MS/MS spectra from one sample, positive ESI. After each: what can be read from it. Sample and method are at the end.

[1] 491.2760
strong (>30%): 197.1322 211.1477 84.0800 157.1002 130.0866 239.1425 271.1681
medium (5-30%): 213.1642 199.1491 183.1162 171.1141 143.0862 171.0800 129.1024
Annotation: Fragments with one fitting formula: 157.1002 C12H13+, 130.0866 C6H12NO2+, 129.1024 C6H13N2O+, 84.0800 C5H10N+. Often a marker: 84.0800 (lysine or pipecolate immonium); isomers are possible. RT = 1.5 min

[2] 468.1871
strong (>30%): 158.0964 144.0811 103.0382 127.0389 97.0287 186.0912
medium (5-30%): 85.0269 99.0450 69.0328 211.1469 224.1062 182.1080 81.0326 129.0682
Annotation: Best ion formula, uncertain: C22H30NO10+. RT = 1.5 min.
Fragment ions: 69.0328 C4H5O+; 81.0326 C5H5O+; 97.0287 C5H5O2+; 103.0382 C4H7O3+; 127.0389 C6H7O3+; 144.0811 C10H10N+; 158.0964 C11H12N+; 182.1080 C14H14+•; 186.0912 C12H12NO+; 211.1469 C16H19+; 224.1062 C15H14NO+

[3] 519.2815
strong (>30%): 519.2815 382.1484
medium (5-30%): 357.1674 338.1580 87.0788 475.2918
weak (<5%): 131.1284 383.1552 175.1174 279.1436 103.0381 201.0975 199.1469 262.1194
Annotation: Ranked ion formulas (unconfirmed): C26H39N4O7+ (97% of fragment height). Mass differences fit CO2 to 475.2918. Fragments with one fitting formula: 131.1284 C5H15N4+. RT = 1.5 min

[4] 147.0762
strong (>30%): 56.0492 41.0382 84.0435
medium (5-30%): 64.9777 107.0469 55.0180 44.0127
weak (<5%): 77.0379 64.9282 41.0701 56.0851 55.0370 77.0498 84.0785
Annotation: Likely Glutamine, NC(=O)CCC(N)C(=O)O (C5H10N2O3, [M+H]+). Likely class: Carboxylic acids and derivatives. RT = 1.6 min.
Fragment ions: 41.0382 C3H5+ (loss of C2H6N2O3); 44.0127 CH2NO+ (loss of C4H9NO2); 55.0180 C3H3O+ (loss of C2H8N2O2); 56.0492 C3H6N+ (loss of C2H5NO3); 84.0435 C4H6NO+ (loss of CH5NO2)
Candidates for C5H10N2O3 [M+H]+, with the chance of each: Glutamine, NC(=O)CCC(N)C(=O)O, p=0.86; not listed, p=0.14

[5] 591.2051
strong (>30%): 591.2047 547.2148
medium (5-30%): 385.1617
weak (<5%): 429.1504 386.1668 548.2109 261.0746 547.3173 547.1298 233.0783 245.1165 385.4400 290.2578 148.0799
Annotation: Best ion formula, uncertain: C27H36NaO13+. This ion alone may not settle the call. RT = 1.6 min.
Fragment ions: 261.0746 C14H13O5+; 429.1504 C21H26NaO8+ (loss of C6H10O5); 547.2148 C26H36NaO11+ (loss of CO2); 591.2047 precursor

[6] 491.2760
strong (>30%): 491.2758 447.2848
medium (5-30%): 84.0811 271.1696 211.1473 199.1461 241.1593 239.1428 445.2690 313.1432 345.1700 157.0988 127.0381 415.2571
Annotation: Ranked ion formulas (unconfirmed): C26H39N2O7+ (86% of fragment height). If right, neutral C26H38N2O7, [M+H]+. Assuming C26H39N2O7+: fragments: 447.2848 C25H39N2O5+, 445.2690 C25H37N2O5+, 415.2571 C24H35N2O4+, 345.1700 C20H25O5+, 313.1432 C19H21O4+, 271.1696 C18H23O2+, 241.1593 C17H21O+, 239.1428 C17H19O+, 211.1473 C16H19+, 127.0381 C6H7O3+, 84.0811 C5H10N+. Mass differences fit CO2 to 447.2848, CH2O2 to 445.2690. RT = 1.5 min

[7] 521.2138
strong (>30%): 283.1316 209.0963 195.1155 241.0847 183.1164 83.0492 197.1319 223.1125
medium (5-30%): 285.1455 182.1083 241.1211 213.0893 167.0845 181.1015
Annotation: Fragments with one fitting formula: 83.0492 C5H7O+. RT = 1.6 min

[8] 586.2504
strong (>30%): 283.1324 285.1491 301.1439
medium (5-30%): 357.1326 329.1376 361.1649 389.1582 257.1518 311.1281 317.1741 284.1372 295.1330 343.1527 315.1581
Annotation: Best ion formula, uncertain: C27H40NO13+. RT = 1.6 min.
Fragment ions: 257.1518 C17H21O2+; 283.1324 C18H19O3+; 285.1491 C18H21O3+; 295.1330 C19H19O3+; 301.1439 C18H21O4+; 311.1281 C19H19O4+; 315.1581 C19H23O4+; 317.1741 C19H25O4+; 329.1376 C19H21O5+; 343.1527 C20H23O5+; 361.1649 C20H25O6+; 389.1582 C21H25O7+ (loss of C6H15NO6)

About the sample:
Species: Thapsia garganica
Preparation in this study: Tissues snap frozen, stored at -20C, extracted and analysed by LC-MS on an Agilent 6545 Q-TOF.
Data set: Thapsia Chemical Defense
Keywords: Thapsia, Chemical defense, Thapsigargin, Nortrilobolide
Accession: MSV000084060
